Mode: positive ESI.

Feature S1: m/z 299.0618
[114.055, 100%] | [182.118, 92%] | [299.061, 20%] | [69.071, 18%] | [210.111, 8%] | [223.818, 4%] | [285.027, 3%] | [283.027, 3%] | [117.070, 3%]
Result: Tentative composition C12H16N2O3PS+. This scan alone may not settle the call. Eluted at 3.0 min.

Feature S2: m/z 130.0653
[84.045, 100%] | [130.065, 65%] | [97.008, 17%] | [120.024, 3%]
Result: Tentative composition C9H8N+. Much of the strong signal is not assigned to this ion. Eluted at 3.0 min.

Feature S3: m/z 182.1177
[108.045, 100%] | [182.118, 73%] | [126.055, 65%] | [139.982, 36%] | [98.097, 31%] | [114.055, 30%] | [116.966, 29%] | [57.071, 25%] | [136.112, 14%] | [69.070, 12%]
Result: Ion C10H16NO2+, likely [M+H]+ of C10H15NO2; structure open. Eluted at 3.0 min.
Chance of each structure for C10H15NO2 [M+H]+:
- 0.14 Phlebopine A, CC(C)Cn1c(C=O)ccc1CO
- 0.03 CC(C)(C)n1c(C=O)ccc1CO (in silico)
- 0.83 something else
Fragment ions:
- 182.118: precursor
- 136.112: C9H14N+ (CH2O2 lost)
- 126.055: C6H8NO2+ (C4H8 lost)
- 114.055: C5H8NO2+ (C5H8 lost)
- 108.045: C6H6NO+ (C4H10O lost)
- 98.097: C6H12N+ (C4H4O2 lost)
- 69.070: C5H9+ (C5H7NO2 lost)
- 57.071: C4H9+ (C6H7NO2 lost)

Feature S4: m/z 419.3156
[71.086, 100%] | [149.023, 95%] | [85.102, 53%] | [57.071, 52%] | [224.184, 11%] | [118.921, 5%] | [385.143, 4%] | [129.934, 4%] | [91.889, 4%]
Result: Ion C26H43O4+, likely [M+H]+ of C26H42O4; structure open. Class: Benzene and substituted derivatives. Eluted at 3.0 min.
Chance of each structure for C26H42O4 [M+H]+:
- 0.30 Diisononyl phthalate, CC(C)CCCCCCOC(=O)c1ccccc1C(=O)OCCCCCCC(C)C
- 0.05 Bis(3,5,5-trimethylhexyl) phthalate, CC(CCOC(=O)c1ccccc1C(=O)OCCC(C)CC(C)(C)C)CC(C)(C)C
- 0.03 bis(2,4-dimethylheptyl) benzene-1,2-dicarboxylate, CCCC(C)CC(C)COC(=O)c1ccccc1C(=O)OCC(C)CC(C)CCC
- 0.62 something else
Fragment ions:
- 149.023: C8H5O3+
- 85.102: C6H13+
- 71.086: C5H11+
- 57.071: C4H9+

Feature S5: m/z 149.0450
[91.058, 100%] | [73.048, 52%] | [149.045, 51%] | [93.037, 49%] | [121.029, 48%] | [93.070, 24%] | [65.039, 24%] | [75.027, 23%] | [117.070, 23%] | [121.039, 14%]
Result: Not annotated. Eluted at 3.0 min.

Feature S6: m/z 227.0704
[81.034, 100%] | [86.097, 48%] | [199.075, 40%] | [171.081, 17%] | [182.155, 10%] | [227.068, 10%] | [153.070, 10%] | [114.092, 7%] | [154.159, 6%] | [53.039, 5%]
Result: Neutral losses: CO to 199.075. Small ions: 171.081 C12H11O+, 86.097 C5H12N+, 81.034 C5H5O+. Eluted at 3.0 min.

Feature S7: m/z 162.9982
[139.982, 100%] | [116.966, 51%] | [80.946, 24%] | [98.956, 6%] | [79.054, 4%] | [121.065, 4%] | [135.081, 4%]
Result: Reads as inorganic or metal-containing ion. Eluted at 3.1 min.

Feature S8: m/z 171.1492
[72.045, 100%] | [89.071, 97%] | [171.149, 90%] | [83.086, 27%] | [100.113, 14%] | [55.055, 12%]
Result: Ion C9H19N2O+, likely [M+H]+ of C9H18N2O; structure open. Eluted at 3.1 min.
Chance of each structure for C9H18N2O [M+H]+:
- 0.28 3-Cyclohexyl-1,1-dimethylurea, CN(C)C(=O)NC1CCCCC1
- 0.72 something else
Fragment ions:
- 171.149: precursor
- 100.113: C6H14N+ (C3H5NO lost)
- 89.071: C3H9N2O+ (C6H10 lost)
- 83.086: C6H11+ (C3H8N2O lost)
- 72.045: C3H6NO+ (C6H13N lost)
- 55.055: C4H7+ (C5H12N2O lost)

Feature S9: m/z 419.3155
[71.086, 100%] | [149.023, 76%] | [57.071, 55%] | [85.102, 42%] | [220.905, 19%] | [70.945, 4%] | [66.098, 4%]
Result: Ion C26H43O4+, likely [M+H]+ of C26H42O4; structure open. Eluted at 3.1 min.
Chance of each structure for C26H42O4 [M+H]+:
- 0.30 Diisononyl phthalate, CC(C)CCCCCCOC(=O)c1ccccc1C(=O)OCCCCCCC(C)C
- 0.05 Bis(3,5,5-trimethylhexyl) phthalate, CC(CCOC(=O)c1ccccc1C(=O)OCCC(C)CC(C)(C)C)CC(C)(C)C
- 0.03 bis(2,4-dimethylheptyl) benzene-1,2-dicarboxylate, CCCC(C)CC(C)COC(=O)c1ccccc1C(=O)OCC(C)CC(C)CCC
- 0.62 something else
Fragment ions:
- 149.023: C8H5O3+
- 85.102: C6H13+
- 71.086: C5H11+
- 57.071: C4H9+

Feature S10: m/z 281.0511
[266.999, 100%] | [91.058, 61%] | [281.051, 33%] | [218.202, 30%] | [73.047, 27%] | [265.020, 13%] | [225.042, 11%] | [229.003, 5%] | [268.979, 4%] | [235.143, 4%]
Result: Reads as siloxane background ion. Eluted at 3.1 min.

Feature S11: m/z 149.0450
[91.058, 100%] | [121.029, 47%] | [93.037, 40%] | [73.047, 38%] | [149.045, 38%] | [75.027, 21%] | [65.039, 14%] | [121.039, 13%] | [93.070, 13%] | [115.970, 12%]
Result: Unassigned. Eluted at 3.2 min.

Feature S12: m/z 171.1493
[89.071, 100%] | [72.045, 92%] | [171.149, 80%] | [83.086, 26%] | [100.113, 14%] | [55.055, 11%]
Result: Ion C9H19N2O+, likely [M+H]+ of C9H18N2O; structure open. Eluted at 3.2 min.
Chance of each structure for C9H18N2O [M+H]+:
- 0.28 3-Cyclohexyl-1,1-dimethylurea, CN(C)C(=O)NC1CCCCC1
- 0.72 something else
Fragment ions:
- 171.149: precursor
- 100.113: C6H14N+ (C3H5NO lost)
- 89.071: C3H9N2O+ (C6H10 lost)
- 83.086: C6H11+ (C3H8N2O lost)
- 72.045: C3H6NO+ (C6H13N lost)
- 55.055: C4H7+ (C5H12N2O lost)

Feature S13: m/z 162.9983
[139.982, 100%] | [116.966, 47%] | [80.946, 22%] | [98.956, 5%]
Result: Reads as inorganic or metal-containing ion. Eluted at 3.2 min.

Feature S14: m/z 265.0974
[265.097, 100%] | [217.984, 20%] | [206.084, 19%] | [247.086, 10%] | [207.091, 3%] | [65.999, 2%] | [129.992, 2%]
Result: Ion C16H13N2O2+, likely [M+H]+ of C16H12N2O2; structure open. Eluted at 3.2 min.

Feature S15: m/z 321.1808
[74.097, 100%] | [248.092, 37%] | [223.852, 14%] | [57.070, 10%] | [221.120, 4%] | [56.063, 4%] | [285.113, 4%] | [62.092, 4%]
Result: Ion C17H25N2O4+, likely [M+H]+ of C17H24N2O4; structure open. Eluted at 3.2 min.
Fragment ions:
- 248.092: C13H14NO4+ (C4H11N lost)
- 74.097: C4H12N+
- 57.070: C4H9+

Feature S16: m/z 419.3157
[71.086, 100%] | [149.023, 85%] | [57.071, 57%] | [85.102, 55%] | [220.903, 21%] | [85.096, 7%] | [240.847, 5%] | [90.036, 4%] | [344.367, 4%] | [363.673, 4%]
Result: Ion C26H43O4+, likely [M+H]+ of C26H42O4; structure open. Class: Benzene and substituted derivatives. Eluted at 3.2 min.
Chance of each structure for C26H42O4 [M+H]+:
- 0.30 Diisononyl phthalate, CC(C)CCCCCCOC(=O)c1ccccc1C(=O)OCCCCCCC(C)C
- 0.05 Bis(3,5,5-trimethylhexyl) phthalate, CC(CCOC(=O)c1ccccc1C(=O)OCCC(C)CC(C)(C)C)CC(C)(C)C
- 0.03 bis(2,4-dimethylheptyl) benzene-1,2-dicarboxylate, CCCC(C)CC(C)COC(=O)c1ccccc1C(=O)OCC(C)CC(C)CCC
- 0.62 something else
Fragment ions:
- 149.023: C8H5O3+
- 85.102: C6H13+
- 71.086: C5H11+
- 57.071: C4H9+

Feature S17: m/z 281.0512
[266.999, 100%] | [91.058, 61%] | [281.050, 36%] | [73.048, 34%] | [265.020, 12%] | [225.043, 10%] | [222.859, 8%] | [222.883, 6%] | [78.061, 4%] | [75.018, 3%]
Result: Reads as siloxane background ion. Eluted at 3.2 min.

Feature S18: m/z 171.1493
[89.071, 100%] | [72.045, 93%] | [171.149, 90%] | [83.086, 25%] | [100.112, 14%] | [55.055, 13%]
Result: Ion C9H19N2O+, likely [M+H]+ of C9H18N2O; structure open. Eluted at 3.3 min.
Chance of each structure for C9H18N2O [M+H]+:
- 0.28 3-Cyclohexyl-1,1-dimethylurea, CN(C)C(=O)NC1CCCCC1
- 0.72 something else
Fragment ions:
- 171.149: precursor
- 100.112: C6H14N+ (C3H5NO lost)
- 89.071: C3H9N2O+ (C6H10 lost)
- 83.086: C6H11+ (C3H8N2O lost)
- 72.045: C3H6NO+ (C6H13N lost)
- 55.055: C4H7+ (C5H12N2O lost)

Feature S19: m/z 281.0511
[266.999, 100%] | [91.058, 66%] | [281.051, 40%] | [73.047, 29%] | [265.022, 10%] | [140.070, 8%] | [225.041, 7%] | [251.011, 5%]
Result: Reads as siloxane background ion. Eluted at 3.3 min.

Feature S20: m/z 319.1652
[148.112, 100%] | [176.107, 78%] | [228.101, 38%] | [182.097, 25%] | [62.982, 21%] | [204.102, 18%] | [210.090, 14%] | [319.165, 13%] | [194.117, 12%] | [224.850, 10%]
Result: Tentative composition C17H23N2O4+. Eluted at 3.3 min.
Fragment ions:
- 319.165: precursor
- 228.101: C14H14NO2+ (C3H9NO2 lost)
- 204.102: C12H14NO2+ (C5H9NO2 lost)
- 194.117: C11H16NO2+ (C6H7NO2 lost)
- 182.097: C13H12N+ (C4H11NO4 lost)
- 176.107: C11H14NO+ (C6H9NO3 lost)
- 148.112: C10H14N+ (C7H9NO4 lost)

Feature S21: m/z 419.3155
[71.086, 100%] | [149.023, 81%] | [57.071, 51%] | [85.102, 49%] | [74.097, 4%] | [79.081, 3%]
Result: Ion C26H43O4+, likely [M+H]+ of C26H42O4; structure open. Class: Benzene and substituted derivatives. Eluted at 3.3 min.
Chance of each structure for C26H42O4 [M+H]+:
- 0.30 Diisononyl phthalate, CC(C)CCCCCCOC(=O)c1ccccc1C(=O)OCCCCCCC(C)C
- 0.05 Bis(3,5,5-trimethylhexyl) phthalate, CC(CCOC(=O)c1ccccc1C(=O)OCCC(C)CC(C)(C)C)CC(C)(C)C
- 0.03 bis(2,4-dimethylheptyl) benzene-1,2-dicarboxylate, CCCC(C)CC(C)COC(=O)c1ccccc1C(=O)OCC(C)CC(C)CCC
- 0.62 something else
Fragment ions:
- 149.023: C8H5O3+
- 85.102: C6H13+
- 71.086: C5H11+
- 57.071: C4H9+

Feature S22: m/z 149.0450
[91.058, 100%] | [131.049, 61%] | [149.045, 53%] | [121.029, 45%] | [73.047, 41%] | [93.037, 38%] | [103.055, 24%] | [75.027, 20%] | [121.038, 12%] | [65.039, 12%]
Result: No confident match or formula. Eluted at 3.4 min.

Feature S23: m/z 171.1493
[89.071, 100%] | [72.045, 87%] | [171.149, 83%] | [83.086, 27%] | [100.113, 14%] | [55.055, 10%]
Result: Ion C9H19N2O+, likely [M+H]+ of C9H18N2O; structure open. Eluted at 3.4 min.
Chance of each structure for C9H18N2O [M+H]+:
- 0.28 3-Cyclohexyl-1,1-dimethylurea, CN(C)C(=O)NC1CCCCC1
- 0.72 something else
Fragment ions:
- 171.149: precursor
- 100.113: C6H14N+ (C3H5NO lost)
- 89.071: C3H9N2O+ (C6H10 lost)
- 83.086: C6H11+ (C3H8N2O lost)
- 72.045: C3H6NO+ (C6H13N lost)
- 55.055: C4H7+ (C5H12N2O lost)

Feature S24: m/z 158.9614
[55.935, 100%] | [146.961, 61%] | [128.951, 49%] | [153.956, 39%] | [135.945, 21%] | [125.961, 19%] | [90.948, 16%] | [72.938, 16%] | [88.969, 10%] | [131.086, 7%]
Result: Reads as inorganic or metal-containing ion. Eluted at 3.4 min.

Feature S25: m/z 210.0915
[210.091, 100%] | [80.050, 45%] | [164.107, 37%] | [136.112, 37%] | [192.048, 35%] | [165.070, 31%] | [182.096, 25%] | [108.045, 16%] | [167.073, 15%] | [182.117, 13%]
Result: Tentative composition C14H12NO+. Eluted at 3.4 min.
Fragment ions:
- 210.091: precursor
- 182.096: C13H12N+ (CO lost)
- 167.073: C12H9N+•
- 165.070: C13H9+ (CH3NO lost)
- 108.045: C6H6NO+ (C8H6 lost)
- 80.050: C5H6N+ (C9H6O lost)

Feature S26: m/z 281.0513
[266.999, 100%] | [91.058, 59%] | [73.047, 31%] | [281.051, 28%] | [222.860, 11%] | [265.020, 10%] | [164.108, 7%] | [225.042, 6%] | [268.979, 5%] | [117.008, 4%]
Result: Reads as siloxane background ion. Eluted at 3.4 min.

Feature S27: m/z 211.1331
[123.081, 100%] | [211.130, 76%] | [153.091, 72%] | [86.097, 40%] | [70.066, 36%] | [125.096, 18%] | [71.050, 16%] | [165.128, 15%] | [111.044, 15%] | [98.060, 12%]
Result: Neutral losses: CH2O2 to 165.128. Small ions: 165.128 C11H17O+, 125.096 C8H13O+, 123.081 C8H11O+, 111.044 C6H7O2+, 86.097 C5H12N+, 71.050 C4H7O+. Eluted at 3.4 min.

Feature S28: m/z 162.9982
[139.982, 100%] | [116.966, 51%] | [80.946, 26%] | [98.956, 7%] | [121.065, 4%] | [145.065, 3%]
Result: Reads as inorganic or metal-containing ion. Eluted at 3.4 min.

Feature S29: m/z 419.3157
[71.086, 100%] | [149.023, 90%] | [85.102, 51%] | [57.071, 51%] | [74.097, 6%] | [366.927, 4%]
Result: Ion C26H43O4+, likely [M+H]+ of C26H42O4; structure open. Class: Benzene and substituted derivatives. Eluted at 3.4 min.
Chance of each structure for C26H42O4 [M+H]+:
- 0.30 Diisononyl phthalate, CC(C)CCCCCCOC(=O)c1ccccc1C(=O)OCCCCCCC(C)C
- 0.05 Bis(3,5,5-trimethylhexyl) phthalate, CC(CCOC(=O)c1ccccc1C(=O)OCCC(C)CC(C)(C)C)CC(C)(C)C
- 0.03 bis(2,4-dimethylheptyl) benzene-1,2-dicarboxylate, CCCC(C)CC(C)COC(=O)c1ccccc1C(=O)OCC(C)CC(C)CCC
- 0.62 something else
Fragment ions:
- 149.023: C8H5O3+
- 85.102: C6H13+
- 71.086: C5H11+
- 57.071: C4H9+

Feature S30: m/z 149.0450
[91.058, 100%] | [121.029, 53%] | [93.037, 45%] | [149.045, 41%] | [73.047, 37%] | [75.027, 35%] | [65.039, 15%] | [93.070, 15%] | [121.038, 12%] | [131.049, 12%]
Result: Tentative composition C5H9O5+. This scan alone may not settle the call. Much of the strong signal is not assigned to this ion. Eluted at 3.4 min.

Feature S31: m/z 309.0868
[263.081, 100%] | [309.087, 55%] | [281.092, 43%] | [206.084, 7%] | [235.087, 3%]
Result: Likely Flazin, O=C(O)c1cc2c([nH]c3ccccc32)c(-c2ccc(CO)o2)n1 (C17H12N2O4, [M+H]+). Eluted at 3.4 min.
Chance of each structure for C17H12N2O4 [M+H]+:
- 0.76 Flazin, O=C(O)c1cc2c([nH]c3ccccc32)c(-c2ccc(CO)o2)n1
- 0.24 something else
Fragment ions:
- 309.087: precursor
- 281.092: C16H13N2O3+ (CO lost)
- 263.081: C16H11N2O2+ (CH2O2 lost)

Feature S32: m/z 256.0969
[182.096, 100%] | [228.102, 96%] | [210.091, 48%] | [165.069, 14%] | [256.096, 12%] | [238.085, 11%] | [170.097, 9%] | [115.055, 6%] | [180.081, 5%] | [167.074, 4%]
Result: Ion C15H14NO3+, likely [M+H]+ of C15H13NO3; structure open. Eluted at 3.5 min.
Chance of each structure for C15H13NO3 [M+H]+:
- 0.31 O=Cc1ccc2n1C(Cc1ccccc1)C(=O)OC2
- 0.69 something else
Fragment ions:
- 256.096: precursor
- 228.102: C14H14NO2+ (CO lost)
- 210.091: C14H12NO+ (CH2O2 lost)
- 182.096: C13H12N+ (C2H2O3 lost)
- 180.081: C13H10N+ (C2H4O3 lost)
- 170.097: C12H12N+ (C3H2O3 lost)
- 115.055: C9H7+ (C6H7NO3 lost)

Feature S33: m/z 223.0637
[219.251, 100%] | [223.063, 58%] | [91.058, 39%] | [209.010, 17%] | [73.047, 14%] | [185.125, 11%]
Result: Reads as siloxane background ion. This scan alone may not settle the call. Eluted at 3.5 min.

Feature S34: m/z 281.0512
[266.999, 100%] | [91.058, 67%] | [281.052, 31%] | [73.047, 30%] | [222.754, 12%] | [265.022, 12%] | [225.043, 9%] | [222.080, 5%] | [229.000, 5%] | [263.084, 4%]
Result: Reads as siloxane background ion. Eluted at 3.5 min.

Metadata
The study covers: Botrytis cinerea, Bacillus subtilis
MS platform: Q Exactive HF
Sample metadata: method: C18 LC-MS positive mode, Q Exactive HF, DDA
Project: Botrytis-Bacillus - Interaction
Keywords: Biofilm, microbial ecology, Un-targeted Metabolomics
